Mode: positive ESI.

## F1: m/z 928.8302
strong (>30%): 601.613 629.623 [C43H81O2+] 631.600 [C42H79O3+] 911.885
medium (5-30%): 603.608 [C41H79O2+] 627.663 655.658 [C42H87O4+] 893.889
weak (<5%): 575.589 577.600 599.624 605.619
Result: Composition C59H110NO6+; not identified further. Likely class: Glycerolipids. Confidence 0.92. Observed at 28.3 min.

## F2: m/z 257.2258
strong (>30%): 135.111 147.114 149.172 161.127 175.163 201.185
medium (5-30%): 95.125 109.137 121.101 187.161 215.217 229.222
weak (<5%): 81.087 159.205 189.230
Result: Composition C19H29+; not identified further. This scan alone may not settle the call. Some main peaks are unassigned, so the spectrum may be mixed. Observed at 28.6 min.

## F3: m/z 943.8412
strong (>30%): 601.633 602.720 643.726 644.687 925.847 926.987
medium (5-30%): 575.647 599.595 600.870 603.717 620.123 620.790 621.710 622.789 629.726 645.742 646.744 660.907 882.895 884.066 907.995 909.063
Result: Best ion formula, uncertain: C59H111N2O6+. This ion alone may not settle the call. Observed at 28.4 min.

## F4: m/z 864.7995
strong (>30%): 565.551 577.557 [C38H73O3+] 591.592
medium (5-30%): 551.543 563.572 579.569 [C38H75O3+] 605.608 847.800
weak (<5%): 593.591
Result: Best ion formula, uncertain: C54H106NO6+. This scan alone may not settle the call. Confidence 0.77. Observed at 28.6 min.

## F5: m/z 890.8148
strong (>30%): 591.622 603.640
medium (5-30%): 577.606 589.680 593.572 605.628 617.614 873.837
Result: Best ion formula, uncertain: C56H108NO6+. Observed at 28.6 min.

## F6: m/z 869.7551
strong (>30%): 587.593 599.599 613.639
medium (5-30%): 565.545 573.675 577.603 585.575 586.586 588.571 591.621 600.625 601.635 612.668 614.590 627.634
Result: Composition C54H102NaO6+; not identified further. This scan alone may not settle the call. Observed at 28.6 min.

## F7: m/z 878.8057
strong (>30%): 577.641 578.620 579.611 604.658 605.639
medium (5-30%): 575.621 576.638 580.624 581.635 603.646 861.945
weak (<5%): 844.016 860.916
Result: Best ion formula, uncertain: C55H106NO6+. The selected precursor is its M+2 isotope peak. Observed at 28.4 min.

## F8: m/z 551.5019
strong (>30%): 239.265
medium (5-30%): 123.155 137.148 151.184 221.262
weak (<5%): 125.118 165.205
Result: Composition C35H67O4+; not identified further. This scan alone may not settle the call. Observed at 28.3 min.

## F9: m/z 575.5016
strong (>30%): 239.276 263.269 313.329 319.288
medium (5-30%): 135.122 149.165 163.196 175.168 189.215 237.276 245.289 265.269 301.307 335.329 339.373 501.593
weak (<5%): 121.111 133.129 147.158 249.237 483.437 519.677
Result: Composition C37H67O4+; not identified further. This scan alone may not settle the call. Observed at 27.9 min.

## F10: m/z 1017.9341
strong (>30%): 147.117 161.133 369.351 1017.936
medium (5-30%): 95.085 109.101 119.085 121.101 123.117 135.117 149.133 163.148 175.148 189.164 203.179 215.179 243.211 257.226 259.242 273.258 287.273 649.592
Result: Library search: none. No confident formula. Low-mass fragments fit 163.148 C12H19+, 161.133 C12H17+, 149.133 C11H17+, 147.117 C11H15+, 135.117 C10H15+, 123.117 C9H15+, 121.101 C9H13+, 119.085 C9H11+, 109.101 C8H13+, 95.085 C7H11+. Observed at 28.6 min.

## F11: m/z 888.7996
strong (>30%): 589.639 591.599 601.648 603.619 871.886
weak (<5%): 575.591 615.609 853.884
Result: Best ion formula, uncertain: C56H106NO6+. Observed at 28.0 min.

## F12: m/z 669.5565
strong (>30%): 301.214 [C18H30NaO2+] 669.558 [C45H74NaO2+ precursor]
medium (5-30%): 147.117 [C11H15+] 161.133 [C12H17+] 369.351 [C27H45+]
weak (<5%): 109.101 135.117 149.132 175.148 311.294
Result: Tentatively the lipid CE 18:3 (C45H74O2, [M+Na]+). Confidence 0.55. Observed at 28.1 min.

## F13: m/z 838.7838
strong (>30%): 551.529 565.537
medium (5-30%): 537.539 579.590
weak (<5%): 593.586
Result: Best ion formula, uncertain: C52H104NO6+. Observed at 28.5 min.

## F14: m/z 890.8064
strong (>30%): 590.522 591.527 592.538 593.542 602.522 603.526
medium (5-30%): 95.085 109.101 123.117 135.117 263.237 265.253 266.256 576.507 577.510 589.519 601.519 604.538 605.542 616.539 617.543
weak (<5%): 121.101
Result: Best ion formula, uncertain: C56H106NO6+. The selected precursor is its M+2 isotope peak. Observed at 28.0 min.

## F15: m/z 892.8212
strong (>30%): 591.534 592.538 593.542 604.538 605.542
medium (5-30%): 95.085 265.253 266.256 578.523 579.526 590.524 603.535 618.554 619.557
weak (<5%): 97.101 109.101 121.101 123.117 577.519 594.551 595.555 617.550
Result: Best ion formula, uncertain: C56H108NO6+. The selected precursor is its M+2 isotope peak. Observed at 28.5 min.

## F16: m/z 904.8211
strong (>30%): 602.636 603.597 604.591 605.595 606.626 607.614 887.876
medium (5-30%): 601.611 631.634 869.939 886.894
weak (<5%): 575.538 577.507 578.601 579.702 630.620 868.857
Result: Best ion formula, uncertain: C57H108NO6+. The selected precursor is its M+2 isotope peak. Observed at 28.4 min.

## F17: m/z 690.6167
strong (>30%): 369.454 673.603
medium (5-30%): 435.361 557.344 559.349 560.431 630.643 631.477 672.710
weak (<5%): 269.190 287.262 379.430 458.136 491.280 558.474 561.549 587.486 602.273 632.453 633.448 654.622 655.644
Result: Best ion formula, uncertain: C47H80NO2+. This scan alone may not settle the call. Some main peaks are unassigned, so the spectrum may be mixed. Observed at 28.4 min.

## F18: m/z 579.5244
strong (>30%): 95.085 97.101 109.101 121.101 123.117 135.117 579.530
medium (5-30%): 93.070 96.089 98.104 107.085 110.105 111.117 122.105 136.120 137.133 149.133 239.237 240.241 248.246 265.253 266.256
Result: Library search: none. Formula candidates: C39H67N2O+, score 0.19. Low-mass fragments fit 149.133 C11H17+, 137.133 C10H17+, 135.117 C10H15+, 123.117 C9H15+, 121.101 C9H13+, 111.117 C8H15+, 109.101 C8H13+, 107.085 C8H11+, 97.101 C7H13+, 95.085 C7H11+, 93.070 C7H9+. Observed at 28.3 min.

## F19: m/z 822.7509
strong (>30%): 523.495 549.554 551.534 577.554 [C38H73O3+]
medium (5-30%): 521.523 805.753
weak (<5%): 579.548 605.612
Result: Best ion formula, uncertain: C51H100NO6+. Confidence 0.60. Observed at 27.9 min.

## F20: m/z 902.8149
strong (>30%): 601.720 603.607 [C41H79O2+] 885.913
medium (5-30%): 605.595
weak (<5%): 577.606 604.219 629.648 867.900
Result: Likely formula C57H104O6 ([M+NH4]+, ion C57H108NO6+). Likely class: Glycerolipids. Confidence 0.86. Observed at 28.3 min.

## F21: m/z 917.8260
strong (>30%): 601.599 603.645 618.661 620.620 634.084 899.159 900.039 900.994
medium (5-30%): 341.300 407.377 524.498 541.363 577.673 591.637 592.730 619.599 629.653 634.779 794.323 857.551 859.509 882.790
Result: Best ion formula, uncertain: C57H109N2O6+. This ion alone may not settle the call. Observed at 28.2 min.

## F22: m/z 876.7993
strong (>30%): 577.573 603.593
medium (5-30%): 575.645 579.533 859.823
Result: Composition C55H106NO6+; not identified further. This scan alone may not settle the call. Observed at 28.3 min.

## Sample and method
Instrument: LTQ Velos ETD
Run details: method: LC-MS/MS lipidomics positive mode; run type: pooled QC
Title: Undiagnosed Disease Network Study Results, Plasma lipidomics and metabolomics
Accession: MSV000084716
